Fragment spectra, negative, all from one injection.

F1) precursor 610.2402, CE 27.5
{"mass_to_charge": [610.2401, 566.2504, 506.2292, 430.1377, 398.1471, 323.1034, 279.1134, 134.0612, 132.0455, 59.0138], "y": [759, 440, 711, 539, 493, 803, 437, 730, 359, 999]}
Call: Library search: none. No formula scored well. Neutral losses: CO2 to 566.2504. Low-mass fragments fit 134.0612 C8H8NO-, 132.0455 C8H6NO-, 59.0138 C2H3O2-.

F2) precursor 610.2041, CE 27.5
{"mass_to_charge": [566.2141, 535.1924, 534.1880, 490.1980, 430.1771, 295.1084, 283.1089, 190.0511, 134.0612, 59.0138], "y": [659, 126, 999, 436, 294, 155, 398, 146, 430, 434], "annotation": ["C29H32N3O9- loss of CO2", "", "C28H28N3O8- loss of C2H4O3", "C27H28N3O6- loss of C3H4O5", "C25H24N3O4- loss of C5H8O7", "", "C16H15N2O3-", "C10H8NO3-", "C8H8NO-", "C2H3O2-"]}
Call: C30H32N3O11-; most likely C30H33N3O11 as [M-H]-. No structure assigned. Estimated probability 0.74.

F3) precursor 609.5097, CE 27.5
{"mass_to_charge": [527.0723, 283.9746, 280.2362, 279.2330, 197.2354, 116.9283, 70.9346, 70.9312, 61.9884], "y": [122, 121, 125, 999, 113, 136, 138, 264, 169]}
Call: Ion formula probably C37H69O6-. Some main peaks are unassigned, so the spectrum may be mixed.

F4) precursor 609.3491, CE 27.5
{"mass_to_charge": [566.2144, 534.1906, 523.3490, 521.1935, 506.3405, 505.3384, 135.0300, 134.0613, 71.0138, 59.0138], "y": [293, 128, 215, 149, 130, 999, 375, 146, 161, 735], "annotation": ["", "", "C26H51O10- loss of C3H2O3", "", "", "C26H49O9- loss of C3H4O4", "C4H7O5-", "", "C3H3O2-", "C2H3O2-"]}
Call: C29H53O13-; most likely C29H54O13 as [M-H]-. No structure assigned. Estimated probability 0.79.

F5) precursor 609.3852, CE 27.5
{"mass_to_charge": [507.3531, 490.3476, 489.3433, 345.3005, 113.0244, 71.0138, 59.0138], "y": [76, 59, 493, 84, 41, 48, 999], "annotation": ["", "", "C26H49O8- loss of C4H8O4", "", "C5H5O3-", "C3H3O2-", "C2H3O2-"]}
Call: Ion formula probably C30H57O12-. Estimated probability 0.83.

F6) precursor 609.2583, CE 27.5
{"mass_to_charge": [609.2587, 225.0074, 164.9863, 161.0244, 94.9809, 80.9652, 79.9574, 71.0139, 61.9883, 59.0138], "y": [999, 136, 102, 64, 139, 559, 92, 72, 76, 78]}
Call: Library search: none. No formula scored well. Low-mass fragments fit 71.0139 C3H3O2-, 59.0138 C2H3O2-.

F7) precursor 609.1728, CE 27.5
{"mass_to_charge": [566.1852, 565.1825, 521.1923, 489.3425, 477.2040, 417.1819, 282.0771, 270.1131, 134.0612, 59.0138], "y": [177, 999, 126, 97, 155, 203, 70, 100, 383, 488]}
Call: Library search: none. No formula scored well. Low-mass fragments fit 59.0138 C2H3O2-.

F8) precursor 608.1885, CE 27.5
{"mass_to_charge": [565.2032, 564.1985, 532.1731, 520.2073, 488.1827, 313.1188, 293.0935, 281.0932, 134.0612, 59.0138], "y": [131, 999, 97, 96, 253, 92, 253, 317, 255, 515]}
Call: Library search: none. Candidate ion formulas, none certain: C30H30N3O11-, score 0.23. Neutral losses: CO2 to 564.1985. Low-mass fragments fit 134.0612 C8H8NO-, 59.0138 C2H3O2-.

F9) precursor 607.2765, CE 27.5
{"mass_to_charge": [607.2759, 221.0817, 177.0921, 135.0818, 109.0659, 95.0502, 83.0503, 81.0346, 71.0139, 59.0138], "y": [999, 98, 547, 78, 123, 227, 120, 107, 70, 252], "annotation": ["C31H43O12- precursor", "C12H13O4-", "C11H13O2-", "C9H11O-", "C7H9O-", "C6H7O-", "C5H7O-", "C5H5O-", "C3H3O2-", "C2H3O2-"]}
Call: C31H43O12-; most likely C31H44O12 as [M-H]-. No structure assigned. Estimated probability 0.72.

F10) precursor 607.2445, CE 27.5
{"mass_to_charge": [607.2430, 225.0076, 164.9863, 162.0278, 161.0246, 94.9809, 80.9652, 79.9574, 71.0138, 61.9883], "y": [999, 132, 96, 60, 157, 117, 597, 144, 77, 98], "annotation": ["C27H43O13S- precursor", "C6H9O7S-", "C4H5O5S-", "", "C9H5O3-", "CH3O3S-", "HO3S-", "", "C3H3O2-", ""]}
Call: Ion formula probably C27H43O13S-. Estimated probability 0.63.

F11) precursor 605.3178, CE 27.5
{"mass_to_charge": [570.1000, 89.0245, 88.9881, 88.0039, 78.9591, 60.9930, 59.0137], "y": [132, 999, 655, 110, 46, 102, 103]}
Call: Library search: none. No formula scored well. Low-mass fragments fit 89.0245 C3H5O3-, 59.0137 C2H3O2-. Often a marker: 89.0245 (lactate); isomers are possible.

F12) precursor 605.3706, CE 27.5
{"mass_to_charge": [545.3499, 359.0775, 193.0506, 179.0350, 161.0244, 135.0453, 134.0376, 133.0296, 59.0138], "y": [83, 83, 100, 69, 244, 116, 55, 57, 999], "annotation": ["C32H49O7- loss of C2H4O2", "", "C10H9O4-", "C9H7O4-", "C9H5O3-", "C8H7O2-", "", "C8H5O2-", "C2H3O2-"]}
Call: Ion formula probably C34H53O9-. Estimated probability 0.63.

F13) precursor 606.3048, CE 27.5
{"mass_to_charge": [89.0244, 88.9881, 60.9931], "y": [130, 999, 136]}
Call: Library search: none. Candidate ion formulas, none certain: C28H49NO11P-, score 0.90. If right, neutral C28H50NO11P, [M-H]-. Assuming C28H49NO11P-: fragment formulas: 89.0244 C3H5O3-, 88.9881 C2HO4-, 60.9931 CHO3-.

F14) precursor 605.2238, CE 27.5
{"mass_to_charge": [562.2382, 561.3277, 561.2352, 163.0400, 146.0330, 145.0295, 119.0502, 117.0346, 71.0137, 59.0138], "y": [45, 80, 347, 341, 43, 999, 255, 322, 41, 115], "annotation": ["", "", "C29H37O11- loss of CO2", "C9H7O3-", "", "C9H5O2-", "C8H7O-", "C8H5O-", "C3H3O2-", "C2H3O2-"]}
Call: C30H37O13-; most likely C30H38O13 as [M-H]-. No structure assigned. Estimated probability 0.88.

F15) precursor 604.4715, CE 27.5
{"mass_to_charge": [604.4661, 569.4999, 568.4943, 271.2278, 253.2182, 225.2221], "y": [50, 163, 999, 111, 71, 203], "annotation": ["C34H67ClNO5- precursor", "", "C34H66NO5- loss of HCl", "C16H31O3-", "C16H29O2-", "C15H29O-"]}
Call: Tentatively the lipid Cer 34:1;O4 (C34H67NO5, [M+Cl]-). Estimated probability 0.69.

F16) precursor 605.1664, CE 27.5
{"mass_to_charge": [313.0719, 161.0245, 133.0296], "y": [265, 999, 224], "annotation": ["C17H13O6-", "C9H5O3-", "C8H5O2-"]}
Call: Ion formula probably C32H29O12-. Estimated probability 0.58.

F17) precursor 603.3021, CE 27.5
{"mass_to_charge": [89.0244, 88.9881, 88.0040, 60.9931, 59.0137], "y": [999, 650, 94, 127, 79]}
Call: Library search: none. No formula scored well. Low-mass fragments fit 89.0244 C3H5O3-, 59.0137 C2H3O2-. Often a marker: 89.0244 (lactate); isomers are possible.

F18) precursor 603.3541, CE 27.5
{"mass_to_charge": [59.0138], "y": [999], "annotation": ["C2H3O2-"]}
Call: Ion formula probably C34H51O9-. Estimated probability 0.79.

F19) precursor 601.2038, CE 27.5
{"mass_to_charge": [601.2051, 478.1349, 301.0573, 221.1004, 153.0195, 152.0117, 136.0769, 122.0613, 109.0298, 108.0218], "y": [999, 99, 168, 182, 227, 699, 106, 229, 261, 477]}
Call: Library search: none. No formula scored well. Low-mass fragments fit 136.0769 C8H10NO-, 122.0613 C7H8NO-, 109.0298 C6H5O2-.

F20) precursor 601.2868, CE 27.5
{"mass_to_charge": [161.0247, 135.0452, 113.0245, 101.0244, 96.9603, 89.0245, 73.0295, 71.0139, 61.9883, 59.0138], "y": [227, 261, 242, 319, 184, 206, 284, 413, 215, 999], "annotation": ["C9H5O3-", "C8H7O2-", "C5H5O3-", "C4H5O3-", "", "C3H5O3-", "C3H5O2-", "C3H3O2-", "", "C2H3O2-"]}
Call: Ion formula probably C29H45O13-. Estimated probability 0.85.

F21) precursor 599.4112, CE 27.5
{"mass_to_charge": [599.4105, 582.4035, 581.4005, 564.3918, 563.3907, 327.2328, 285.2232, 261.1844, 59.0138, 57.0345], "y": [999, 125, 752, 120, 529, 77, 65, 93, 427, 281], "annotation": ["C40H55O4- precursor", "", "C40H53O3- loss of H2O", "", "C40H51O2- loss of 2 H2O", "C22H31O2-", "C20H29O-", "", "C2H3O2-", "C3H5O-"]}
Call: Tentatively violaxanthin, CC(C=CC=C(C)C=CC12OC1(C)CC(O)CC2(C)C)=CC=CC=C(C)C=CC=C(C)C=CC12OC1(C)CC(O)CC2(C)C or a related isomer (C40H56O4, [M-H]-). Likely class: Prenol lipids. Estimated probability 0.51.
Ranked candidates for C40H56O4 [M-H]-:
0.40 violaxanthin, CC(C=CC=C(C)C=CC12OC1(C)CC(O)CC2(C)C)=CC=CC=C(C)C=CC=C(C)C=CC12OC1(C)CC(O)CC2(C)C
0.09 auroxanthin, CC(C=CC=C(C)C1C=C2C(C)(C)CC(O)CC2(C)O1)=CC=CC=C(C)C=CC=C(C)C1C=C2C(C)(C)CC(O)CC2(C)O1
0.08 Siphonaxanthin, CC(C=CC=C(C)C=CC1C(C)=CC(O)CC1(C)C)=CC=CC=C(C)C=CC=C(CO)C(=O)CC1=C(C)CC(O)CC1(C)C
0.07 Neochrome, CC(C=C=C1C(C)(C)CC(O)CC1(C)O)=CC=CC(C)=CC=CC=C(C)C=CC=C(C)C1C=C2C(C)(C)CC(O)CC2(C)O1
0.05 beta-Carotene-3,4,3'4'-tetrol, CC(C=CC=C(C)C=CC1=C(C)C(O)C(O)CC1(C)C)=CC=CC=C(C)C=CC=C(C)C=CC1=C(C)C(O)C(O)CC1(C)C
0.31 not listed

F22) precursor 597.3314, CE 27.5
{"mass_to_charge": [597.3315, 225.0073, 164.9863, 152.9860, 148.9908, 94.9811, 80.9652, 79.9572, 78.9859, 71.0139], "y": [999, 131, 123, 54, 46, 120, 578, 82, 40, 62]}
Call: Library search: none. No formula scored well. Low-mass fragments fit 71.0139 C3H3O2-.

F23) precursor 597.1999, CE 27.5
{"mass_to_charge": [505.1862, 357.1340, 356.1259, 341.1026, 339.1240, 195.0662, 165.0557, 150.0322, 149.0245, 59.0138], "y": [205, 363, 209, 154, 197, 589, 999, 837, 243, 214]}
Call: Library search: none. No formula scored well. Low-mass fragments fit 149.0245 C8H5O3-, 59.0138 C2H3O2-.

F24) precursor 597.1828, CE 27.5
{"mass_to_charge": [477.1396, 417.1185, 387.1085, 357.0979, 315.0877, 209.0454, 167.0350, 161.0244, 135.0454, 123.0453], "y": [203, 272, 785, 999, 174, 258, 300, 209, 144, 141], "annotation": ["", "", "C20H19O8-", "C19H17O7-", "C17H15O6-", "C10H9O5-", "C8H7O4-", "C9H5O3-", "C8H7O2-", "C7H7O2-"]}
Call: [M-H]- of C27H34O15; best candidate, uncertain: Phloretin + C-Hex, C-Hex, O=C(CCc1ccc(O)cc1)c1c(O)c(C2OC(CO)C(O)C(O)C2O)c(O)c(C2OC(CO)C(O)C(O)C2O)c1O. Estimated probability 0.53.
Ranked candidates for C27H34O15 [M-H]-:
0.53 Phloretin + C-Hex, C-Hex, O=C(CCc1ccc(O)cc1)c1c(O)c(C2OC(CO)C(O)C(O)C2O)c(O)c(C2OC(CO)C(O)C(O)C2O)c1O
0.47 not listed

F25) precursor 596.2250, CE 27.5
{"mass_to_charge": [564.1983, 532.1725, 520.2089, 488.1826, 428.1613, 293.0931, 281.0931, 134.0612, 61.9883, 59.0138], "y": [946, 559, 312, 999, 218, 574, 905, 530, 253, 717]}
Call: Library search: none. No formula scored well. Low-mass fragments fit 59.0138 C2H3O2-.

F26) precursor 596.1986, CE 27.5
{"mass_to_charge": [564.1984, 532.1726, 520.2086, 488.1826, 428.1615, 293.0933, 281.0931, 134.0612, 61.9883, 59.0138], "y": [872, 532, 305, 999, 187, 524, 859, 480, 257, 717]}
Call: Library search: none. No formula scored well. Low-mass fragments fit 59.0138 C2H3O2-.

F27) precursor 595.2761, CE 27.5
{"mass_to_charge": [595.2761, 551.2112, 373.1865, 211.1342, 177.0921, 161.0245, 101.0243, 95.0503, 71.0139, 59.0138], "y": [999, 105, 632, 207, 236, 262, 93, 156, 121, 344], "annotation": ["C30H43O12- precursor", "", "", "C12H19O3-", "C11H13O2-", "C9H5O3-", "C4H5O3-", "C6H7O-", "C3H3O2-", "C2H3O2-"]}
Call: Composition C30H43O12-; not identified further. Estimated probability 0.90.

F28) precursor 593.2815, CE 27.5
{"mass_to_charge": [550.2959, 549.2914, 533.3118, 145.0296, 119.0503, 101.0245, 89.0245, 73.0294, 71.0140, 59.0138], "y": [110, 999, 367, 206, 86, 144, 95, 158, 158, 812], "annotation": ["", "C26H45O12- loss of CO2", "", "C9H5O2-", "C8H7O-", "C4H5O3-", "C3H5O3-", "C3H5O2-", "C3H3O2-", "C2H3O2-"]}
Call: C27H45O14-; most likely C27H46O14 as [M-H]-. No structure assigned. Estimated probability 0.85.

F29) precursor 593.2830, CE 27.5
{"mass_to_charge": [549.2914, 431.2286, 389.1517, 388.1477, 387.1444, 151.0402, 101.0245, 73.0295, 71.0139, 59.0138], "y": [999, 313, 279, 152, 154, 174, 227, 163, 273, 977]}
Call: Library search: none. No formula scored well. Low-mass fragments fit 151.0402 C8H7O3-, 101.0245 C4H5O3-, 73.0295 C3H5O2-, 71.0139 C3H3O2-, 59.0138 C2H3O2-.

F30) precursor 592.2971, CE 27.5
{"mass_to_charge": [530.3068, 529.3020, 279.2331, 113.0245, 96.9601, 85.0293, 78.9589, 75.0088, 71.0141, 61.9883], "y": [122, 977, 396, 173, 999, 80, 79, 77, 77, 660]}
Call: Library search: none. No formula scored well. Low-mass fragments fit 113.0245 C5H5O3-, 85.0293 C4H5O2-, 75.0088 C2H3O3-, 71.0141 C3H3O2-. Often a marker: 113.0245 (hexuronic acid or hexose fragment); isomers are possible.

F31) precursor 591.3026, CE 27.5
{"mass_to_charge": [531.2813, 513.2700, 351.2180, 161.0456, 113.0246, 101.0244, 85.0295, 73.0295, 71.0138, 59.0138], "y": [445, 786, 279, 320, 223, 363, 249, 164, 553, 999], "annotation": ["C26H43O11- loss of C2H4O2", "", "C20H31O5-", "C6H9O5-", "C5H5O3-", "C4H5O3-", "C4H5O2-", "C3H5O2-", "C3H3O2-", "C2H3O2-"]}
Call: C28H47O13-; most likely C26H44O11 as [M+CH3COO]-. No structure assigned. Estimated probability 0.72.

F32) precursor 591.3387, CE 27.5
{"mass_to_charge": [560.2067, 545.1786, 505.3359, 487.3275, 113.0244, 101.0245, 96.9602, 75.0088, 71.0140, 59.0138], "y": [170, 103, 170, 368, 106, 120, 131, 110, 151, 999], "annotation": ["", "", "", "C26H47O8- loss of C3H4O4", "C5H5O3-", "C4H5O3-", "", "C2H3O3-", "C3H3O2-", "C2H3O2-"]}
Call: C29H51O12-; most likely C29H52O12 as [M-H]-. No structure assigned. Estimated probability 0.84.

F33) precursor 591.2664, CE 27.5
{"mass_to_charge": [548.2780, 547.2759, 429.1776, 135.0453, 121.0294, 101.0245, 85.0295, 73.0295, 71.0138, 59.0138], "y": [114, 999, 92, 116, 89, 148, 90, 125, 240, 819], "annotation": ["", "C26H43O12- loss of CO2", "C20H29O10- loss of C7H14O4", "C8H7O2-", "C7H5O2-", "C4H5O3-", "C4H5O2-", "C3H5O2-", "C3H3O2-", "C2H3O2-"]}
Call: C27H43O14-; most likely C27H44O14 as [M-H]-. No structure assigned. Estimated probability 0.83.

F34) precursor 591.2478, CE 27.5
{"mass_to_charge": [591.2472, 225.0074, 164.9864, 148.9915, 94.9809, 80.9652, 79.9574, 78.9859, 71.0137, 61.9883], "y": [999, 135, 103, 56, 146, 613, 106, 53, 63, 82], "annotation": ["C27H43O12S- precursor", "C6H9O7S-", "C4H5O5S-", "C4H5O4S-", "CH3O3S-", "HO3S-", "", "CH3O2S-", "C3H3O2-", ""]}
Call: Ion formula probably C27H43O12S-. Estimated probability 0.77.

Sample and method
Study organism: Perilla frutescens
Instrument: Q Exactive
Project: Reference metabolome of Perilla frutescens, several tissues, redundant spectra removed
